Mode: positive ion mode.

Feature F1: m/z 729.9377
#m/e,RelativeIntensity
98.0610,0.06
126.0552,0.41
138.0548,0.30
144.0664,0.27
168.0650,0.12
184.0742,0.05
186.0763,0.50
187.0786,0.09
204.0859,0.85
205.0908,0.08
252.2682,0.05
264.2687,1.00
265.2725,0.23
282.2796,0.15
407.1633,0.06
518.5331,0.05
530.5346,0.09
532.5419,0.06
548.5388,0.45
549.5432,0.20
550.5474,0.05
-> Low-mass fragments fit 144.0664 C6H10NO3+, 126.0552 C6H8NO2+. Retention time: 10.1 min.

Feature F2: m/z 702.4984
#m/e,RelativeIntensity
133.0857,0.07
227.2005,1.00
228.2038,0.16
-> Likely CCCCCCCCCCCC(=O)OCCOCCOCCOCCOCCOCCOCCOCCOCCOCCOCCO or a close isomer (C34H68O13, [M+NH4]+). Likely class: Fatty Acyls. Retention time: 7.5 min.
Structure candidates for C34H68O13 [M+NH4]+, most likely first: CCCCCCCCCCCC(=O)OCCOCCOCCOCCOCCOCCOCCOCCOCCOCCOCCO, p=0.76; other, p=0.24
Peaks: m/z 227.2005 C14H27O2+; m/z 133.0857 C6H13O3+

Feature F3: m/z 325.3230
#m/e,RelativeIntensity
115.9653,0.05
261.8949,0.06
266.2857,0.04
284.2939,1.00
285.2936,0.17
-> Tentative formulas, best first: C20H41N2O+, score 0.10. Retention time: 9.9 min.

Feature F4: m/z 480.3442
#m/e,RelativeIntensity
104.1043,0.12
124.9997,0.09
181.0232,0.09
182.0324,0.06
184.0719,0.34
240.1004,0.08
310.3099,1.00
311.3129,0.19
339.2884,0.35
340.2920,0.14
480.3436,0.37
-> Ion formula probably C24H51NO6P+. This spectrum alone may not be enough to confirm it. Retention time: 7.3 min.
Peaks: m/z 480.3436 C24H51NO6P+ precursor; m/z 339.2884 C21H39O3+; m/z 310.3099 C20H40NO+; m/z 240.1004 C8H19NO5P+; m/z 124.9997 C2H6O4P+

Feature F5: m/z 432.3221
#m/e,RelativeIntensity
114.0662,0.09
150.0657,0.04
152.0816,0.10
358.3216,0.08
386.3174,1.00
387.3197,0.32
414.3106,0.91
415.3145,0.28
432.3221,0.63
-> Ion formula probably C25H42N3O3+. Retention time: 7.8 min.
Peaks: m/z 432.3221 C25H42N3O3+ precursor; m/z 414.3106 C25H40N3O2+; m/z 386.3174 C24H40N3O+; m/z 358.3216 C23H40N3+; m/z 152.0816 C7H10N3O+; m/z 150.0657 C7H8N3O+; m/z 114.0662 C4H8N3O+

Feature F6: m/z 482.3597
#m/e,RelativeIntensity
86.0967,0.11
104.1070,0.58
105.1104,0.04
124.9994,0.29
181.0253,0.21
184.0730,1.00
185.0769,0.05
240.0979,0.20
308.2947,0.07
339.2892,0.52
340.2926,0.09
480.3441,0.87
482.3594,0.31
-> Probably LPC O-16:0, C24H52NO6P, as [M+H]+. Retention time: 7.2 min.
Peaks: m/z 482.3594 C24H53NO6P+ precursor; m/z 339.2892 C21H39O3+; m/z 184.0730 C5H15NO4P+; m/z 181.0253 C5H10O5P+; m/z 124.9994 C2H6O4P+; m/z 104.1070 C5H14NO+; m/z 86.0967 C5H12N+

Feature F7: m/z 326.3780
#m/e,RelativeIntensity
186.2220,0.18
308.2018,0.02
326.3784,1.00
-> Likely Didecyl-dimethylammonium, CCCCCCCCCC[N+](C)(C)CCCCCCCCCC or a close isomer (C22H48N, [M]+). Likely class: Organonitrogen compounds. This scan alone may not settle the call. Retention time: 8.0 min.
Structure candidates for C22H48N [M]+, most likely first: Didecyl-dimethylammonium, CCCCCCCCCC[N+](C)(C)CCCCCCCCCC, p=0.89; other, p=0.11
Peaks: m/z 326.3784 C22H48N+ precursor; m/z 186.2220 C12H28N+

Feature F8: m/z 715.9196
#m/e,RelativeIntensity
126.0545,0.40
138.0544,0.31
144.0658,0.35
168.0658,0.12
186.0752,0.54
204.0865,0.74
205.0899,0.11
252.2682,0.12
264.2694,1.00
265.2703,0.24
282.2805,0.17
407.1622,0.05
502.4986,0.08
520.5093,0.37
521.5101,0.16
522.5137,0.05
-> Low-mass fragments fit 168.0658 C8H10NO3+, 144.0658 C6H10NO3+. Retention time: 9.3 min.

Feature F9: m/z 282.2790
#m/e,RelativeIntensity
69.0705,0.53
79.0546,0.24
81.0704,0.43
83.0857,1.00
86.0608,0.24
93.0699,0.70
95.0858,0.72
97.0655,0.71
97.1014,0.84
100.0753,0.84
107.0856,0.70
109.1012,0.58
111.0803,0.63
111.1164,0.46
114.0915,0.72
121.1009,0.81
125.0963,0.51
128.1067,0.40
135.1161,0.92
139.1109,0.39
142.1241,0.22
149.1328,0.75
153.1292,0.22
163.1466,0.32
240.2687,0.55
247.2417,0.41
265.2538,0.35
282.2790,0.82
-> Tentatively the lipid FA 18:1 amide (C18H35NO, [M+H]+). Retention time: 8.5 min.
Peaks: m/z 282.2790 C18H36NO+ precursor; m/z 265.2538 C18H33O+; m/z 247.2417 C18H31+; m/z 240.2687 C16H34N+; m/z 149.1328 C11H17+; m/z 139.1109 C9H15O+; m/z 135.1161 C10H15+; m/z 128.1067 C7H14NO+; m/z 125.0963 C8H13O+; m/z 121.1009 C9H13+; m/z 114.0915 C6H12NO+; m/z 111.1164 C8H15+; m/z 111.0803 C7H11O+; m/z 109.1012 C8H13+; m/z 107.0856 C8H11+; m/z 100.0753 C5H10NO+; m/z 97.1014 C7H13+; m/z 97.0655 C6H9O+; m/z 95.0858 C7H11+; m/z 93.0699 C7H9+; m/z 86.0608 C4H8NO+; m/z 83.0857 C6H11+; m/z 81.0704 C6H9+; m/z 79.0546 C6H7+; m/z 69.0705 C5H9+

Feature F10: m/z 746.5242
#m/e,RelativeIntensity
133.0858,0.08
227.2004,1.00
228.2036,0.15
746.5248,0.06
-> Likely CCCCCCCCCCCC(=O)OCCOCCOCCOCCOCCOCCOCCOCCOCCOCCOCCOCCO or a close isomer (C36H72O14, [M+NH4]+). Likely class: Fatty Acyls. Retention time: 7.4 min.
Structure candidates for C36H72O14 [M+NH4]+, most likely first: CCCCCCCCCCCC(=O)OCCOCCOCCOCCOCCOCCOCCOCCOCCOCCOCCOCCO, p=0.72; other, p=0.28
Peaks: m/z 746.5248 C36H76NO14+ precursor; m/z 227.2004 C14H27O2+; m/z 133.0858 C6H13O3+

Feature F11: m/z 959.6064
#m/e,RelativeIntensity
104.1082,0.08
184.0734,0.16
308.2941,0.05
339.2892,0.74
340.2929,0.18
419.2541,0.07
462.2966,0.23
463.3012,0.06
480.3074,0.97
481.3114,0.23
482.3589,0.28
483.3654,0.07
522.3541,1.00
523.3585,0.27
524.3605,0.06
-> Ion formula probably C46H93N2O14P2+. Likely class: Glycerophospholipids. Retention time: 7.2 min.
Peaks: m/z 482.3589 C24H53NO6P+; m/z 480.3074 C23H47NO7P+; m/z 462.2966 C23H45NO6P+; m/z 339.2892 C21H39O3+; m/z 308.2941 C20H38NO+; m/z 184.0734 C5H15NO4P+

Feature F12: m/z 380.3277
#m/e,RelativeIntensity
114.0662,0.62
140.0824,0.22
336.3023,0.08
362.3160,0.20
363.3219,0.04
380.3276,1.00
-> Tentative formulas, best first: C22H42N3O2+, score 0.85. The first would be C22H41N3O2 as [M+H]+. Under C22H42N3O2+: fragment formulas: 362.3160 C22H40N3O+, 140.0824 C6H10N3O+, 114.0662 C4H8N3O+. Precursor loses H2O to 362.3160. Retention time: 7.4 min.

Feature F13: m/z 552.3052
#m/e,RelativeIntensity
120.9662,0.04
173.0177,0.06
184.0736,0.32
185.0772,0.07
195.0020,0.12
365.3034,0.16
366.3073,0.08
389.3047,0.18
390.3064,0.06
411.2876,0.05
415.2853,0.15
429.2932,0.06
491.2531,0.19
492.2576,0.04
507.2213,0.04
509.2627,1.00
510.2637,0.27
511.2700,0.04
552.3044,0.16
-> Tentatively the lipid LPE 22:4 (C27H48NO7P, [M+Na]+). Retention time: 7.3 min.
Peaks: m/z 552.3044 C27H48NNaO7P+ precursor; m/z 509.2627 C25H43NaO7P+; m/z 491.2531 C25H41NaO6P+; m/z 415.2853 C26H39O4+; m/z 195.0020 C3H9NaO6P+

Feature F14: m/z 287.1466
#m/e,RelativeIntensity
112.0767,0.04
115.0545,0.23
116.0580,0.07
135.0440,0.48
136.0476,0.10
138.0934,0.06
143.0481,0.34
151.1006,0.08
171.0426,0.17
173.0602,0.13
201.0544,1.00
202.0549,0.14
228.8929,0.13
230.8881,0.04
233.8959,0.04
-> The ion is C17H20NO3+. Likely class: Benzodioxoles. The selected precursor is its M+1 isotope peak. Retention time: 10.0 min.

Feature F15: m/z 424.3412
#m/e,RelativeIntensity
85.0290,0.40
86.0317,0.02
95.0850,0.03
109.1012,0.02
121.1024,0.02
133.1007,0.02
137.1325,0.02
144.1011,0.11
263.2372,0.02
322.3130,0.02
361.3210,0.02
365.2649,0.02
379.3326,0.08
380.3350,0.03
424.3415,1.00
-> Probably CAR 18:2, C25H46NO4, as [M]+. Retention time: 7.2 min.
Peaks: m/z 424.3415 C25H46NO4+ precursor; m/z 263.2372 C18H31O+; m/z 144.1011 C7H14NO2+; m/z 137.1325 C10H17+; m/z 133.1007 C10H13+; m/z 109.1012 C8H13+; m/z 95.0850 C7H11+; m/z 85.0290 C4H5O2+

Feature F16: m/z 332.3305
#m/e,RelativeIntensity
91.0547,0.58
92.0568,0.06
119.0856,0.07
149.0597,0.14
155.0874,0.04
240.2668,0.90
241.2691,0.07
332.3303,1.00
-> The ion is C23H42N+. Retention time: 7.6 min.

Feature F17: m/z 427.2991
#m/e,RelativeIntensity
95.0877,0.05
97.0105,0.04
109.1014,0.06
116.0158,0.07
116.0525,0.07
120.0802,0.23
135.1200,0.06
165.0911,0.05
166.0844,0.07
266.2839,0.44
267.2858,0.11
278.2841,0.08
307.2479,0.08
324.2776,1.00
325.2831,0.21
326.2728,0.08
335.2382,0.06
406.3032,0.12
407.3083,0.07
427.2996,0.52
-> Ion C23H43N2O3S+, likely [M+H]+ of C23H42N2O3S; structure open. Likely class: Carboxylic acids and derivatives. Retention time: 8.6 min.
Structure candidates for C23H42N2O3S [M+H]+, most likely first: CCCCCCCCC=CCCCCCCCC1NC(C(=O)NCC(=O)O)CS1 (in silico), p=0.11; CCCCCC=CCC=CCCCCCCCCNC(CS)C(=O)NCC(=O)O (in silico), p=0.05; other, p=0.84
Peaks: m/z 427.2996 C23H43N2O3S+ precursor; m/z 335.2382 C16H35N2O3S+; m/z 278.2841 C19H36N+; m/z 266.2839 C18H36N+; m/z 165.0911 C10H13O2+; m/z 120.0802 C8H10N+; m/z 116.0525 C5H10NS+; m/z 116.0158 C4H6NOS+; m/z 109.1014 C8H13+; m/z 97.0105 C5H5S+

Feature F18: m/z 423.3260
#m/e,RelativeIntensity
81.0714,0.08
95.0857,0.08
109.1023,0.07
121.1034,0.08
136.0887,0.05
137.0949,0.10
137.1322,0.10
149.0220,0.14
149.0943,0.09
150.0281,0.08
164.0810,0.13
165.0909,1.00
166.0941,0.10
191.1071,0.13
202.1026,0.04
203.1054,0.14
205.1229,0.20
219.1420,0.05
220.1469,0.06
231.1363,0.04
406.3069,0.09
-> Low-mass fragments fit 137.1322 C10H17+, 95.0857 C7H11+. Retention time: 10.1 min.

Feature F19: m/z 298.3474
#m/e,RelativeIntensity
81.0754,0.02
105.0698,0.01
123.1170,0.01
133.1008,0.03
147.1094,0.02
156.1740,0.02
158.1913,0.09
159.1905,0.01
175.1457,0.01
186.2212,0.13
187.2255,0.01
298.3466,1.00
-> Ion formula probably C20H44N+. This spectrum alone may not be enough to confirm it. Retention time: 7.3 min.

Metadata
Source given for the study: food metagenome
Acquired on: maXis
Study design: Untargeted metabolomics of diverse complex food samples, including condiments, sauces, spices and sweeteners, extracted with ethanol. The study is a survey of food chemistry with no designed group comparison.
Preparation in this study: Standard ethanol extraction; C18 reversed-phase UHPLC on a Bruker maXis Impact, positive-mode LC-MS/MS.
Extract: ethanol
Method: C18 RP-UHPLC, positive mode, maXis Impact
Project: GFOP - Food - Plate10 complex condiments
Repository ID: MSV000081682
